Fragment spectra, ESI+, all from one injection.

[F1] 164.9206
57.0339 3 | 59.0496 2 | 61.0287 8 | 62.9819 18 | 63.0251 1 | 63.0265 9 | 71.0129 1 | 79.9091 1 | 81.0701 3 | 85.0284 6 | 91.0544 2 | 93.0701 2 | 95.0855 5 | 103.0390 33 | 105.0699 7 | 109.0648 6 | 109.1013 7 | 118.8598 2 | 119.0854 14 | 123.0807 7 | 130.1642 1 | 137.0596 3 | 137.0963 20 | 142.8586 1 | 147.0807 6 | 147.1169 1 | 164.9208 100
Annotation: No annotation. Observed at 1.0 min.

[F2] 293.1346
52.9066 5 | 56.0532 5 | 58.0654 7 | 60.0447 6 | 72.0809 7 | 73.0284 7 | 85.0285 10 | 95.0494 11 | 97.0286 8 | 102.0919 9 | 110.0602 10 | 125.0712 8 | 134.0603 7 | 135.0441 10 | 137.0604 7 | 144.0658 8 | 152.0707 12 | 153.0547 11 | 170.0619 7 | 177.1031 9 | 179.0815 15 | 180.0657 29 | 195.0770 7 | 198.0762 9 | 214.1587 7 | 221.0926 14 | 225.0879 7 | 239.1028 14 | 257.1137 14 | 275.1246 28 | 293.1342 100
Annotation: Likely formula C11H20N2O7 ([M+H]+, ion C11H21N2O7+). Observed at 1.0 min.
Peak formulas, by exact mass: 58.0654: C3H8N+; 60.0447: C2H6NO+; 72.0809: C4H10N+; 73.0284: C3H5O2+; 85.0285: C4H5O2+; 95.0494: C6H7O+ loss of C5H14N2O6; 97.0286: C5H5O2+ loss of C6H16N2O5; 102.0919: C5H12NO+ loss of C6H9NO6; 110.0602: C6H8NO+ loss of C5H13NO6; 125.0712: C6H9N2O+ loss of C5H12O6; 134.0603: C8H8NO+ loss of C3H13NO6; 135.0441: C8H7O2+ loss of C3H14N2O5; 137.0604: C8H9O2+ loss of C3H12N2O5; 144.0658: C6H10NO3+ loss of C5H11NO4; 152.0707: C8H10NO2+ loss of C3H11NO5; 153.0547: C8H9O3+ loss of C3H12N2O4; 177.1031: C10H13N2O+ loss of CH8O6; 179.0815: C9H11N2O2+ loss of C2H10O5; 180.0657: C9H10NO3+ loss of C2H11NO4; 195.0770: C9H11N2O3+ loss of C2H10O4; 198.0762: C9H12NO4+ loss of C2H9NO3; 221.0926: C11H13N2O3+ loss of H8O4; 225.0879: C10H13N2O4+ loss of CH8O3; 239.1028: C11H15N2O4+ loss of 3 H2O; 257.1137: C11H17N2O5+ loss of 2 H2O; 275.1246: C11H19N2O6+ loss of H2O; 293.1342: precursor

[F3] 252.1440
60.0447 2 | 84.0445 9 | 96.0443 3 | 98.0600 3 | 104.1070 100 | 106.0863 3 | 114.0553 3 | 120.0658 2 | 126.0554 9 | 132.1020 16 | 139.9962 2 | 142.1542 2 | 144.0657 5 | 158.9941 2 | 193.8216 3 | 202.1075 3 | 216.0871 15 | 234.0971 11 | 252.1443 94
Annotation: Likely formula C10H22NO6 ([M]+, ion C10H22NO6+). Observed at 1.0 min.
Ranked candidates for C10H22NO6 [M]+: 20% C[N+](C)(C)CCOC(=O)C(O)C(O)C(O)CO (in silico); 80% other
Peak formulas, by exact mass: 84.0445: C4H6NO+ loss of C6H16O5; 104.1070: C5H14NO+ loss of C5H8O5; 126.0554: C6H8NO2+ loss of C4H14O4; 132.1020: C6H14NO2+ loss of C4H8O4; 252.1443: precursor

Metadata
Listed for the study as a whole: Synechococcus, environmental samples
Mass spectrometer: Q Exactive
Preparation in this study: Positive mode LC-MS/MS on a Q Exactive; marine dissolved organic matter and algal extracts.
Sample metadata: method: positive mode MS/MS, Q Exactive
Project: DOM Interlab-LCMS 2021 - lab22
Keywords: interlab study, DOM
Repository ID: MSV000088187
